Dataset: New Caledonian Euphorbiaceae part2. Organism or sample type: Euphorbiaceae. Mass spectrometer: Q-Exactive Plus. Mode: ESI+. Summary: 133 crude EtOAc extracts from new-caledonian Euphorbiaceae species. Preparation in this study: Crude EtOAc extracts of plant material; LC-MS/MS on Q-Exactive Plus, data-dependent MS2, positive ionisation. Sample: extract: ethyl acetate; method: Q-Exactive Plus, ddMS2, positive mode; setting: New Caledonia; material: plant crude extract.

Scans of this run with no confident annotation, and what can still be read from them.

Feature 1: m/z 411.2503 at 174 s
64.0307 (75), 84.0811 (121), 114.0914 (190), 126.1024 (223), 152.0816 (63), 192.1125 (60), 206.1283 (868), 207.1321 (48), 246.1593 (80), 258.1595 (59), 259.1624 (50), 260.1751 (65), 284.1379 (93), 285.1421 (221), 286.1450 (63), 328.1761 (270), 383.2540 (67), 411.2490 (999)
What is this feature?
The ion at 206.1283 would be the monomer if this is a proton-bound dimer. By mass alone: 152.0816 C7H10N3O+, 126.1024 C6H12N3+, 114.0914 C6H12NO+, 84.0811 C5H10N+.

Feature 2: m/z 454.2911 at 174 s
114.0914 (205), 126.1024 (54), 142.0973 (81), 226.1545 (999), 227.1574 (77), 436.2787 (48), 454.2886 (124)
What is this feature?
By mass alone: 142.0973 C6H12N3O+, 126.1024 C6H12N3+, 114.0914 C6H12NO+.

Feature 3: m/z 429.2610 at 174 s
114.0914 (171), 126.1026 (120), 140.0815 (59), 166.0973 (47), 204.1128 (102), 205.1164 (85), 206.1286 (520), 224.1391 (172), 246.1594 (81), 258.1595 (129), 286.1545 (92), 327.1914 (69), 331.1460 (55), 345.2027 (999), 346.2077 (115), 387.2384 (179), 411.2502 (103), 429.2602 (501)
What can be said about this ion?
By mass alone: 126.1026 C6H12N3+, 114.0914 C6H12NO+.

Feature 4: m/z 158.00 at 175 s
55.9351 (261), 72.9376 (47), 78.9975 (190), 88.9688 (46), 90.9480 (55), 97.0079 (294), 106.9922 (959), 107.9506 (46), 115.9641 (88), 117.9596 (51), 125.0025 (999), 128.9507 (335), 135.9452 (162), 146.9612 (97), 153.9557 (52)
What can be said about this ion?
Reads as inorganic or metal-containing ion. Confidence 0.80.

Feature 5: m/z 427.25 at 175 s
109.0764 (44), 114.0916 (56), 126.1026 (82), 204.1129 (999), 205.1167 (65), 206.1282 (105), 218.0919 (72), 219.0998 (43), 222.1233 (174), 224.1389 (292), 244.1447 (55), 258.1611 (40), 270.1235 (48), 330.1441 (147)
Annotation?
By mass alone: 126.1026 C6H12N3+, 114.0916 C6H12NO+.

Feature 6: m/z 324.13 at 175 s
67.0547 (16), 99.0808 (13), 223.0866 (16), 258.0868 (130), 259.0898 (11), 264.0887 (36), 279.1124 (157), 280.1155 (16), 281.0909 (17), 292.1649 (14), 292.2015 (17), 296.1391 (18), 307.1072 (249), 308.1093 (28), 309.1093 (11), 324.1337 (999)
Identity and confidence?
By mass alone: 99.0808 C6H11O+, 67.0547 C5H7+.

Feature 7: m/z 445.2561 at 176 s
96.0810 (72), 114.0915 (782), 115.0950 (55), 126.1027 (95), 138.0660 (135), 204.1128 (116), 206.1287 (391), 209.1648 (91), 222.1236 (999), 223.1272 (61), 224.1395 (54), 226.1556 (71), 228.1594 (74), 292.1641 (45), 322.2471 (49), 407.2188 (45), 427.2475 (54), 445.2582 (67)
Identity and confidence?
By mass alone: 138.0660 C6H8N3O+, 126.1027 C6H12N3+, 114.0915 C6H12NO+, 96.0810 C6H10N+.

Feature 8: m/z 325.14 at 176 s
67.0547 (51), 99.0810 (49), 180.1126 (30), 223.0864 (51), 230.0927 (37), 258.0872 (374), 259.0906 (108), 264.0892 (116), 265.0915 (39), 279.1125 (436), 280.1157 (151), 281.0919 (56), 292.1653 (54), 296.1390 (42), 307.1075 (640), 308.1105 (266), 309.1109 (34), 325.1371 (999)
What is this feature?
By mass alone: 99.0810 C6H11O+, 67.0547 C5H7+.

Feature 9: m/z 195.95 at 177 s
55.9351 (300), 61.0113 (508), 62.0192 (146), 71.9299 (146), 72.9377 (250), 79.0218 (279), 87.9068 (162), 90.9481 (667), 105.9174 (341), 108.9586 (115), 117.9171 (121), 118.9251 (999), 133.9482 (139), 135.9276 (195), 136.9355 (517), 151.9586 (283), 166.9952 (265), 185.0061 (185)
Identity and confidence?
Reads as inorganic or metal-containing ion. Confidence 0.80.

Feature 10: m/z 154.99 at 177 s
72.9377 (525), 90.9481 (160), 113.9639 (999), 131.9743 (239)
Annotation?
Reads as inorganic or metal-containing ion. Confidence 0.80.

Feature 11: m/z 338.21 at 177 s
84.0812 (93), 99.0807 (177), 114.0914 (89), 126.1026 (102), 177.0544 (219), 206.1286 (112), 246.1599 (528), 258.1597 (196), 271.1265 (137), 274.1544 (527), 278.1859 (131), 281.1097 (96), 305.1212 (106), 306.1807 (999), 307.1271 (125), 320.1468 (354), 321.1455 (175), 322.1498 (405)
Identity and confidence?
By mass alone: 126.1026 C6H12N3+, 114.0914 C6H12NO+, 99.0807 C6H11O+, 84.0812 C5H10N+.

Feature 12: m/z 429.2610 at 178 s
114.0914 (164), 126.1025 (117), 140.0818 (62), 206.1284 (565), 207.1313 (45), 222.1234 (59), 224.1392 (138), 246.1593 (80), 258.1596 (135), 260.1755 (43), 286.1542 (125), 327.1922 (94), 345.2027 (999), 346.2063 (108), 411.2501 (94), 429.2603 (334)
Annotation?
By mass alone: 140.0818 C6H10N3O+, 126.1025 C6H12N3+, 114.0914 C6H12NO+.

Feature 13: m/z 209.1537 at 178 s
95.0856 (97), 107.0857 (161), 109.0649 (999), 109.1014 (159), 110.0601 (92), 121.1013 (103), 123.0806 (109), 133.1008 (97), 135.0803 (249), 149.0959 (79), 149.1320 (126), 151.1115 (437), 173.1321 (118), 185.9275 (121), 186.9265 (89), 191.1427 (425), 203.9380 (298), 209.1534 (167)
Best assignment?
By mass alone: 149.0959 C10H13O+, 135.0803 C9H11O+, 123.0806 C8H11O+, 121.1013 C9H13+, 109.1014 C8H13+, 109.0649 C7H9O+, 107.0857 C8H11+, 95.0856 C7H11+.

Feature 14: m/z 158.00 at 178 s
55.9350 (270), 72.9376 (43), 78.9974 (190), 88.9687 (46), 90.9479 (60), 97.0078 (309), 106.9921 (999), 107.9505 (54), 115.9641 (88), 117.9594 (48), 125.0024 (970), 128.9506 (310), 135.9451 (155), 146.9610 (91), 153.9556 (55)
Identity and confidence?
Reads as inorganic or metal-containing ion. Confidence 0.80.

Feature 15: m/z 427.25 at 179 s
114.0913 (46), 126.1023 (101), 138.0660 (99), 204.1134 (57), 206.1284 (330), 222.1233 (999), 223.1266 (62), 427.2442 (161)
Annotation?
By mass alone: 138.0660 C6H8N3O+, 126.1023 C6H12N3+.

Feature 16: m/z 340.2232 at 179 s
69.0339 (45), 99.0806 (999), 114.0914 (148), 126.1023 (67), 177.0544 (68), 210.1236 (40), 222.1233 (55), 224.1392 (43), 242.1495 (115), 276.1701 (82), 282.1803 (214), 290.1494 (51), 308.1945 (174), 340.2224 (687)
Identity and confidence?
By mass alone: 126.1023 C6H12N3+, 114.0914 C6H12NO+, 99.0806 C6H11O+.

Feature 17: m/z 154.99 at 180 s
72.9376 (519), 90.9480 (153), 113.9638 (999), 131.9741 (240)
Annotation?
Reads as inorganic or metal-containing ion. Confidence 0.80.

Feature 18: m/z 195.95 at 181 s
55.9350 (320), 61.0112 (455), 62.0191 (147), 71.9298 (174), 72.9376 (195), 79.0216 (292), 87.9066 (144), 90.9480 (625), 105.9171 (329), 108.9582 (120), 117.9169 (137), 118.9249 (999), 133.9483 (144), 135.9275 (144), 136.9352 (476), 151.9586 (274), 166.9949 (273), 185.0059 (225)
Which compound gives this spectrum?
Reads as inorganic or metal-containing ion. Confidence 0.80.

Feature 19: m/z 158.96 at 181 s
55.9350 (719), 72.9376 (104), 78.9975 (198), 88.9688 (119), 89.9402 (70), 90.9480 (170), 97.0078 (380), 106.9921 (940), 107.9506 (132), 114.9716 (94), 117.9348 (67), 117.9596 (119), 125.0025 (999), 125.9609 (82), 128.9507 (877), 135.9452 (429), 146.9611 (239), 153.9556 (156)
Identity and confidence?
Reads as inorganic or metal-containing ion. Confidence 0.80.

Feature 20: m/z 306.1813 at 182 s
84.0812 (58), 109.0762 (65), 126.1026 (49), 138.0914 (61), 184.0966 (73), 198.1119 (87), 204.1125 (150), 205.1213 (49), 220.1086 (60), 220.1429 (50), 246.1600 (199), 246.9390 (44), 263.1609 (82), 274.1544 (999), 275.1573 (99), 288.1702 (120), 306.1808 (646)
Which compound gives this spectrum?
By mass alone: 138.0914 C8H12NO+, 109.0762 C6H9N2+, 84.0812 C5H10N+.

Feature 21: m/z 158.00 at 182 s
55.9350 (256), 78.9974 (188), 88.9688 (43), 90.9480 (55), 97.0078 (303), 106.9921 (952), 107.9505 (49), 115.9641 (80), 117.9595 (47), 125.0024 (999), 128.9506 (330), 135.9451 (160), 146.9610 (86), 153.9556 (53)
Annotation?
Reads as inorganic or metal-containing ion. Confidence 0.80.

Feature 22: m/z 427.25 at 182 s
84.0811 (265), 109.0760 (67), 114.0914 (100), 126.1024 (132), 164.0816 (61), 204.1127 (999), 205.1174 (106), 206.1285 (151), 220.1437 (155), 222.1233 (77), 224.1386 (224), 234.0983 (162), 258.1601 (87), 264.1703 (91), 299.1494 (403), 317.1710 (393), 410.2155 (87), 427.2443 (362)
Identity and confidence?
By mass alone: 126.1024 C6H12N3+, 114.0914 C6H12NO+, 109.0760 C6H9N2+, 84.0811 C5H10N+. Commonly read as 84.0811 (lysine or pipecolate immonium), though other structures fit.

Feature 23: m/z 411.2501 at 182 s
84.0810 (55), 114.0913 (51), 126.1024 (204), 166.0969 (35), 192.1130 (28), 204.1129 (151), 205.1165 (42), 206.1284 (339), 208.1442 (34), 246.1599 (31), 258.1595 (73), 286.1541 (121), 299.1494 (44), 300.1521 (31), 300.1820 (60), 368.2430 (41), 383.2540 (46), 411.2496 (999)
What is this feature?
The ion at 206.1284 would be the monomer if this is a proton-bound dimer. By mass alone: 126.1024 C6H12N3+, 114.0913 C6H12NO+, 84.0810 C5H10N+. Commonly read as 84.0810 (lysine or pipecolate immonium), though other structures fit.

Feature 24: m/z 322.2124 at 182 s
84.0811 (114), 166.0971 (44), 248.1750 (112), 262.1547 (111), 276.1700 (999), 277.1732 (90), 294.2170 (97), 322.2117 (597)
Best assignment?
By mass alone: 84.0811 C5H10N+.

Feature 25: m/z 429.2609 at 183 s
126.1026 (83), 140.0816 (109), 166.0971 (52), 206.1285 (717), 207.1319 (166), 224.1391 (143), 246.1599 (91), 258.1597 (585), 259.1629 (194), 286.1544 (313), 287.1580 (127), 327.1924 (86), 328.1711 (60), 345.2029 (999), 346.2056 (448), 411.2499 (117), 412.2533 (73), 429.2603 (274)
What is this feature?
By mass alone: 140.0816 C6H10N3O+, 126.1026 C6H12N3+.
